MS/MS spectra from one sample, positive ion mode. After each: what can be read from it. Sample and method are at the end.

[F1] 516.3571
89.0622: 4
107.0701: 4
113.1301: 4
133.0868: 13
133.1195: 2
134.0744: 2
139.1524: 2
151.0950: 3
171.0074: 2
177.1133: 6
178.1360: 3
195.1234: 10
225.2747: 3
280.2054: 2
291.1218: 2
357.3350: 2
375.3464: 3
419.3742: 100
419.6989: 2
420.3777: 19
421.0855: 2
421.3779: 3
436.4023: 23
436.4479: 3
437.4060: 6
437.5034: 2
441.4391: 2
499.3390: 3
Tentatively CCCCCCCCCCCCCCCCOCCOCCOCCOCCOS(=O)(=O)O or a related isomer (C24H50O8S, [M+NH4]+). RT 471 s.
Structure candidates for C24H50O8S [M+NH4]+, most likely first: CCCCCCCCCCCCCCCCOCCOCCOCCOCCOS(=O)(=O)O (0.61); not listed (0.39)

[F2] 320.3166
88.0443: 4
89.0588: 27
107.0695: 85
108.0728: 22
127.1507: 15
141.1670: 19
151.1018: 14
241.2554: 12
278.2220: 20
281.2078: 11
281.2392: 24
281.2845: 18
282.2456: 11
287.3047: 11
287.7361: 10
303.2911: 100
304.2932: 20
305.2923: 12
Ion formula C18H42NO3+; adduct and structure open. A better scan would help confirm this. RT 463 s.

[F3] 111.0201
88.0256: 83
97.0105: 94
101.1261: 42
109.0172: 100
Tentative composition C2H8O3P+. A better scan would help confirm this. Some main peaks are unassigned, so the spectrum may be mixed. RT 495 s.

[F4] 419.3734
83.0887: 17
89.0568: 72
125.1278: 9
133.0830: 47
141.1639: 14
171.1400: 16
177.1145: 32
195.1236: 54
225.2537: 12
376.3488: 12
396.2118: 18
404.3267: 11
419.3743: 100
Tentative composition C24H51O5+. A better scan would help confirm this. Some main peaks are unassigned, so the spectrum may be mixed. RT 473 s.

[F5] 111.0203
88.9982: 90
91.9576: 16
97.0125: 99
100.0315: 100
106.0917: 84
Tentative composition C2H8O3P+. A better scan would help confirm this. Some main peaks are unassigned, so the spectrum may be mixed. RT 494 s.

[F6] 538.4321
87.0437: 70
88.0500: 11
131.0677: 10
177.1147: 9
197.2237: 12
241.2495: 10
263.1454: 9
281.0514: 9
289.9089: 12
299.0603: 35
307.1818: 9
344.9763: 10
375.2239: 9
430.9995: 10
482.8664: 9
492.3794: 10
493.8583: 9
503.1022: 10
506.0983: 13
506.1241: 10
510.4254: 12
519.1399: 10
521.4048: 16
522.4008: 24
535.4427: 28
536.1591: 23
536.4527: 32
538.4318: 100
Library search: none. No confident formula. Losses from the precursor: NH3 to 521.4048. Fragments with one fitting formula: 87.0437 C4H7O2+. RT 490 s.

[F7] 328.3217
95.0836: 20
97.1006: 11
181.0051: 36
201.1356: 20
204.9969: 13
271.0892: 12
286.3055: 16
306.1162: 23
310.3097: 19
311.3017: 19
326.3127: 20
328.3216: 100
Tentative composition C20H42NO2+. RT 467 s.

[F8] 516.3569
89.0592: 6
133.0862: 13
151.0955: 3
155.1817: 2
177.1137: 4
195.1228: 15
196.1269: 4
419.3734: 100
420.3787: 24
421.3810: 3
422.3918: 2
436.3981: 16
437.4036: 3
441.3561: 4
Tentatively CCCCCCCCCCCCCCCCOCCOCCOCCOCCOS(=O)(=O)O or a related isomer (C24H50O8S, [M+NH4]+). Class: Organic sulfuric acids and derivatives. RT 472 s.
Structure candidates for C24H50O8S [M+NH4]+, most likely first: CCCCCCCCCCCCCCCCOCCOCCOCCOCCOS(=O)(=O)O (0.62); not listed (0.38)

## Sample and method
Organism listed for the study: Homo sapiens
Instrument: maXis
Study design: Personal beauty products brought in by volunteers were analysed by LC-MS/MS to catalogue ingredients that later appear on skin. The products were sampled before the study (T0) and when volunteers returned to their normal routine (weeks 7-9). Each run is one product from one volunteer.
Run details: method: UPLC-Q-TOF maXis positive mode; material: personal beauty product
Title: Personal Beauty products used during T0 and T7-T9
